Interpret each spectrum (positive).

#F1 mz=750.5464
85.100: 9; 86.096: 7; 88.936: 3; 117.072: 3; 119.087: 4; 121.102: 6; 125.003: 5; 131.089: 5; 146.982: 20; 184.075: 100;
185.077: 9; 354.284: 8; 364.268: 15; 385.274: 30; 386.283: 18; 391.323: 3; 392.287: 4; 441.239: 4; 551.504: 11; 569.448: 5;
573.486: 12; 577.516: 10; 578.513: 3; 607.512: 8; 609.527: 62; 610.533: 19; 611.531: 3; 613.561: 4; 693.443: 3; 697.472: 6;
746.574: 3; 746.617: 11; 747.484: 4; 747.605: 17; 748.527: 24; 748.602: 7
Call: Peaks explained: 551.504 C35H67O4+, 85.100 C6H13+. Ion formula probably C43H77NO7P+. Eluted at 11.5 min.

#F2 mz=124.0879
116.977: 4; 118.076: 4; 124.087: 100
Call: Ion formula probably C6H10N3+. This scan alone may not settle the call. Eluted at 11.2 min.

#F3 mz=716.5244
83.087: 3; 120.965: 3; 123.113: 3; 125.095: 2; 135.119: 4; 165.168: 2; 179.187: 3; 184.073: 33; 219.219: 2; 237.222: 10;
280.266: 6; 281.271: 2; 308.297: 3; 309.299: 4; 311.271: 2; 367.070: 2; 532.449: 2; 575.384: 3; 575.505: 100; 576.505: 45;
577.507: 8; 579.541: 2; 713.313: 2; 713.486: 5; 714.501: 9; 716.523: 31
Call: Ion formula C39H75NO8P+; adduct and structure open. Likely class: Glycerophospholipids. This scan alone may not settle the call. Eluted at 11.3 min.

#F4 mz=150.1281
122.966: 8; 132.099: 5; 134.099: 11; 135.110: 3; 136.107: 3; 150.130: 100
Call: Ion formula C10H16N+; adduct and structure open. This scan alone may not settle the call. Eluted at 11.4 min.

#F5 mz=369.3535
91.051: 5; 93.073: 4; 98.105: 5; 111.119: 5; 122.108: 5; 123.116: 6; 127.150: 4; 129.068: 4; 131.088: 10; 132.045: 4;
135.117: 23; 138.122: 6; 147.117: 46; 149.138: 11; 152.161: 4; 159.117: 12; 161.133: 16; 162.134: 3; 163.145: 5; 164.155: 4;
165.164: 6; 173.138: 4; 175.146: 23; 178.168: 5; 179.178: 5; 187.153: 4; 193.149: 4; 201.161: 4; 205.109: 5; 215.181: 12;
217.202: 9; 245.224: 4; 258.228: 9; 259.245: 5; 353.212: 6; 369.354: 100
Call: Peaks explained: 147.117 C11H15+, 135.117 C10H15+. Tentatively Cholesterol, CC(C)CCCC(C)C1CCC2C3CC=C4CC(O)CCC4(C)C3CCC12C or a related isomer (C27H46O, [M+H-H2O]+). Eluted at 11.4 min.

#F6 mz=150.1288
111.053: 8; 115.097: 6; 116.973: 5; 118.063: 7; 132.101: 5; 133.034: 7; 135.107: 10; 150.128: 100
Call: Ion formula C10H16N+; adduct and structure open. This scan alone may not settle the call. Eluted at 11.4 min.

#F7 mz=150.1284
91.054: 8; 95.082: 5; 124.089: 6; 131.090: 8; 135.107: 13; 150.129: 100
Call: Ion formula C10H16N+; adduct and structure open. Eluted at 11.4 min.

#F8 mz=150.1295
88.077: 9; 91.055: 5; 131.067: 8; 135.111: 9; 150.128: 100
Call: Ion formula C10H16N+; adduct and structure open. This scan alone may not settle the call. Eluted at 11.2 min.

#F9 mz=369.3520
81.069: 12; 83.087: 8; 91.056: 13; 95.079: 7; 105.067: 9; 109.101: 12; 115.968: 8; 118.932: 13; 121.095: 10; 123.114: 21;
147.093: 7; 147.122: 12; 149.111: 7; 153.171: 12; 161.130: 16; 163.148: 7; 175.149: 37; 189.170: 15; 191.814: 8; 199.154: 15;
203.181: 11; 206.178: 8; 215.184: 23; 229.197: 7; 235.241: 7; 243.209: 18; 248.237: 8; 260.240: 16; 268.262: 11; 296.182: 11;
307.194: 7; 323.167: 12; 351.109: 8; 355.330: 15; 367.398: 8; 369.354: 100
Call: Ion formula C27H45+; adduct and structure open. This scan alone may not settle the call. Eluted at 11.3 min.

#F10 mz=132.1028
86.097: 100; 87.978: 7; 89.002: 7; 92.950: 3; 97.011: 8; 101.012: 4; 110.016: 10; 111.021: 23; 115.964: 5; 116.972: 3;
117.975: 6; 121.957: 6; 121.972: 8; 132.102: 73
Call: Tentatively Leucine, CC(C)CC(N)C(=O)O or a related isomer (C6H13NO2, [M+H]+). This scan alone may not settle the call. Eluted at 11.4 min.
Chance of each structure for C6H13NO2 [M+H]+: Leucine, CC(C)CC(N)C(=O)O: 53%; Isoleucine, CCC(C)C(N)C(=O)O: 8%; something else: 39%

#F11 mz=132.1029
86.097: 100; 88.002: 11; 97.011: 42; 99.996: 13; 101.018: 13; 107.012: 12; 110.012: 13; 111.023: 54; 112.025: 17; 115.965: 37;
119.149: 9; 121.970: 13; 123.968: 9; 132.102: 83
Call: C6H14NO2+; most likely C6H13NO2 as [M+H]+. No structure assigned. Much of the strong signal is not assigned to this ion. Eluted at 11.4 min.

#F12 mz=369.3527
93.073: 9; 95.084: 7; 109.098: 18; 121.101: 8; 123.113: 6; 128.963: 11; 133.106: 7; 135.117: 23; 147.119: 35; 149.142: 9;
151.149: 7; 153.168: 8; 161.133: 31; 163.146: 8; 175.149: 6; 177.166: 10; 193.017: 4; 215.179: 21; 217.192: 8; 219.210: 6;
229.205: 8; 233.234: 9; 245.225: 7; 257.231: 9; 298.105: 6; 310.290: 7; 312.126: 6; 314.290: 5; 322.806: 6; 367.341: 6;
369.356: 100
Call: Ion formula C27H45+; adduct and structure open. Eluted at 11.3 min.

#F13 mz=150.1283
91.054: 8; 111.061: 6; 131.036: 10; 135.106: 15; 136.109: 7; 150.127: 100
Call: Ion formula C10H16N+; adduct and structure open. Eluted at 11.4 min.

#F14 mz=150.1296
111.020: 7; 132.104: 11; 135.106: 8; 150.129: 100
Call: Ion formula probably C10H16N+. This scan alone may not settle the call. Eluted at 11.2 min.

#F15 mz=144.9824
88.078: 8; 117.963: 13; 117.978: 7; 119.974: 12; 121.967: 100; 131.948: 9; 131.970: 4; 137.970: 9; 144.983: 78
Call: Likely inorganic or metal-containing ion. This scan alone may not settle the call. Eluted at 11.4 min.

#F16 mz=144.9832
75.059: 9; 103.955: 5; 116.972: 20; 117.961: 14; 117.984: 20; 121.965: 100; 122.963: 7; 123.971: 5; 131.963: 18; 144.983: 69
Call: Likely inorganic or metal-containing ion. This scan alone may not settle the call. Eluted at 11.4 min.

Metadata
Organism: Mus musculus
Mass spectrometer: Bruker impact HD (Q-TOF)
Material: fetal brain
Time: embryonic day 17.5
Dataset: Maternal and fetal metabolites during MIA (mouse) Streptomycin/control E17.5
Keywords: microbiome, fetomaternal, pregnancy, antibiotics
